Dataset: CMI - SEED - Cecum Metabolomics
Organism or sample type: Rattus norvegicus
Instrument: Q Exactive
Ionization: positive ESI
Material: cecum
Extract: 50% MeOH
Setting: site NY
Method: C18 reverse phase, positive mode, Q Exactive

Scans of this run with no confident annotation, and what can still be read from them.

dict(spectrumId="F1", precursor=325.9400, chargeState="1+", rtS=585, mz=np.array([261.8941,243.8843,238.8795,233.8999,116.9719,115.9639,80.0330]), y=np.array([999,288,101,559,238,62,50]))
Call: Likely inorganic or metal-containing ion. (p = 0.80)

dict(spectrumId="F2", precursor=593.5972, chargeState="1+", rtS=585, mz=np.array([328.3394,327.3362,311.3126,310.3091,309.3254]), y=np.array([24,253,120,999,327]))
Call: Likely CCCCCCCCCCCCCCCCCC(=O)NCCNC(=O)CCCCCCCCCCCCCCCCC or a close isomer (C38H76N2O2, [M+H]+). (p = 0.75).
Structure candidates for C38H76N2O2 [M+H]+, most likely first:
CCCCCCCCCCCCCCCCCC(=O)NCCNC(=O)CCCCCCCCCCCCCCCCC (75%)
none of these (25%)
Fragment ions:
309.3254 = C20H41N2+
310.3091 = C20H40NO+
327.3362 = C20H43N2O+

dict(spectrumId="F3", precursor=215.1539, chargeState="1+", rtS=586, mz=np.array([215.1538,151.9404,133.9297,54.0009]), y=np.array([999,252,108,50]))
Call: Likely inorganic or metal-containing ion. This scan alone may not settle the call. (p = 0.78)

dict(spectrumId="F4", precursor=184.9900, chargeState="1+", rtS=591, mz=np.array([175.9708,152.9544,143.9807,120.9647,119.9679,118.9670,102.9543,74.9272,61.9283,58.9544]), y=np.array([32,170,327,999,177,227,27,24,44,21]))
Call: Likely inorganic or metal-containing ion. (p = 0.80)

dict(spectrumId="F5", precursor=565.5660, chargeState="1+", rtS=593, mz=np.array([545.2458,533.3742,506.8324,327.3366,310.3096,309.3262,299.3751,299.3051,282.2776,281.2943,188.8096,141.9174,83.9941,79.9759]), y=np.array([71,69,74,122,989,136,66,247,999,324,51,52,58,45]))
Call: Likely N-[2-(hexadecanoylamino)ethyl]octadecanamide, CCCCCCCCCCCCCCCCCC(=O)NCCNC(=O)CCCCCCCCCCCCCCC or a close isomer (C36H72N2O2, [M+H]+). (p = 0.72).
Structure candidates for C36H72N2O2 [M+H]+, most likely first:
N-[2-(hexadecanoylamino)ethyl]octadecanamide, CCCCCCCCCCCCCCCCCC(=O)NCCNC(=O)CCCCCCCCCCCCCCC (72%)
none of these (28%)
Fragment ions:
281.2943 = C18H37N2+
282.2776 = C18H36NO+
299.3051 = C18H39N2O+
309.3262 = C20H41N2+
310.3096 = C20H40NO+
327.3366 = C20H43N2O+

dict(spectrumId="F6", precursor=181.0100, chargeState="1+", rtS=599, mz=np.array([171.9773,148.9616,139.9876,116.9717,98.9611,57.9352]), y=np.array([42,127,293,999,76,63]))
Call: Likely inorganic or metal-containing ion. (p = 0.80)

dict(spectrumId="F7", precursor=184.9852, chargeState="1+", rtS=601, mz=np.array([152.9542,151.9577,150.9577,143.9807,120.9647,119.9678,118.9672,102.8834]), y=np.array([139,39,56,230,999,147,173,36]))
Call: Likely inorganic or metal-containing ion. (p = 0.80)

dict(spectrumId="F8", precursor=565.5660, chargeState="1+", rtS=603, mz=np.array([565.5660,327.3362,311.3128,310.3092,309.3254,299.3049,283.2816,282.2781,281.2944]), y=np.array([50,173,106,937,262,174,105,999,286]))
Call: Likely N-[2-(hexadecanoylamino)ethyl]octadecanamide, CCCCCCCCCCCCCCCCCC(=O)NCCNC(=O)CCCCCCCCCCCCCCC or a close isomer (C36H72N2O2, [M+H]+). Class: Fatty Acyls. (p = 0.73).
Structure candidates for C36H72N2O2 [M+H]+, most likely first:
N-[2-(hexadecanoylamino)ethyl]octadecanamide, CCCCCCCCCCCCCCCCCC(=O)NCCNC(=O)CCCCCCCCCCCCCCC (73%)
none of these (27%)
Fragment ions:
281.2944 = C18H37N2+
282.2781 = C18H36NO+
299.3049 = C18H39N2O+
309.3254 = C20H41N2+
310.3092 = C20H40NO+
327.3362 = C20H43N2O+
565.5660 = C36H73N2O2+ (precursor)

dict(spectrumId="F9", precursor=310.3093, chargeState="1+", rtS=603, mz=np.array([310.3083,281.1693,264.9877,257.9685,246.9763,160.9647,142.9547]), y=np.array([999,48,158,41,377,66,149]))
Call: Ion formula C20H40NO+; adduct and structure open. May be an in-source fragment.

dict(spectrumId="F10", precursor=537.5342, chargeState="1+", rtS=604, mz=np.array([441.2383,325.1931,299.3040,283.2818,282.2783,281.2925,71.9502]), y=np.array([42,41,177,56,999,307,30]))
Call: Tentatively N-[2-(hexadecanoylamino)ethyl]hexadecanamide, CCCCCCCCCCCCCCCC(=O)NCCNC(=O)CCCCCCCCCCCCCCC or a related isomer (C34H68N2O2, [M+H]+). Class: Fatty Acyls. (p = 0.68).
Structure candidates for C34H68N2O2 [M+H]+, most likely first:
N-[2-(hexadecanoylamino)ethyl]hexadecanamide, CCCCCCCCCCCCCCCC(=O)NCCNC(=O)CCCCCCCCCCCCCCC (68%)
none of these (32%)
Fragment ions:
282.2783 = C18H36NO+
299.3040 = C18H39N2O+

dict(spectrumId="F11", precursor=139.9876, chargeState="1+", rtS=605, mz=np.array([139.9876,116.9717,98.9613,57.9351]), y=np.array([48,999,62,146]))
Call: Likely inorganic or metal-containing ion. (p = 0.80)

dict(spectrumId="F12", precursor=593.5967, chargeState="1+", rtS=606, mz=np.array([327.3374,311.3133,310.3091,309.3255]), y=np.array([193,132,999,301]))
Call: Likely CCCCCCCCCCCCCCCCCC(=O)NCCNC(=O)CCCCCCCCCCCCCCCCC or a close isomer (C38H76N2O2, [M+H]+). Class: Fatty Acyls. (p = 0.75).
Structure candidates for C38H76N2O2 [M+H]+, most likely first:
CCCCCCCCCCCCCCCCCC(=O)NCCNC(=O)CCCCCCCCCCCCCCCCC (75%)
none of these (25%)
Fragment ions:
309.3255 = C20H41N2+
310.3091 = C20H40NO+
327.3374 = C20H43N2O+

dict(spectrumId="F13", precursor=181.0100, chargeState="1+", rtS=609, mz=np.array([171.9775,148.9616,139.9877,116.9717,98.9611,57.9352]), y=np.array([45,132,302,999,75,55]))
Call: Likely inorganic or metal-containing ion. (p = 0.80)

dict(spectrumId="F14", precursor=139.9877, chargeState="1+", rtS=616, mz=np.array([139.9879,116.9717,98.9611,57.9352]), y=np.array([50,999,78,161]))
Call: Likely inorganic or metal-containing ion. (p = 0.80)

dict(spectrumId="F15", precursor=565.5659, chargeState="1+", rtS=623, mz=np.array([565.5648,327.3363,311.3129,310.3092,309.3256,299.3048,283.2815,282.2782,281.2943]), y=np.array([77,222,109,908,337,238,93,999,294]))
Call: Likely N-[2-(hexadecanoylamino)ethyl]octadecanamide, CCCCCCCCCCCCCCCCCC(=O)NCCNC(=O)CCCCCCCCCCCCCCC or a close isomer (C36H72N2O2, [M+H]+). (p = 0.73).
Structure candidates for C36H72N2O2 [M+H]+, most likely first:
N-[2-(hexadecanoylamino)ethyl]octadecanamide, CCCCCCCCCCCCCCCCCC(=O)NCCNC(=O)CCCCCCCCCCCCCCC (73%)
none of these (27%)
Fragment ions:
281.2943 = C18H37N2+
282.2782 = C18H36NO+
299.3048 = C18H39N2O+
309.3256 = C20H41N2+
310.3092 = C20H40NO+
327.3363 = C20H43N2O+
565.5648 = C36H73N2O2+ (precursor)
